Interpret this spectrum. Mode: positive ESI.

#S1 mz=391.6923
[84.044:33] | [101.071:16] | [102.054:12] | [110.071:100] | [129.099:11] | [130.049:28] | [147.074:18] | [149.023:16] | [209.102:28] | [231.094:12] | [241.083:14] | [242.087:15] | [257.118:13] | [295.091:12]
By mass alone: 102.054 C4H8NO2+, 101.071 C4H9N2O+, 84.044 C4H6NO+. Eluted at 154 s.

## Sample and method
Sample origin: Mus musculus
Acquired on: maXis
Preparation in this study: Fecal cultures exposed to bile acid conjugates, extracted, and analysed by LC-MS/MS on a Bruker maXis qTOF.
Dose: 50 uM
Material: fecal culture
Treatment: Ile-conjugated bile acid
Method: LC-MS maXis
Dataset: Fecul Cultures with Microbially Conjugated Bile Acids
Repository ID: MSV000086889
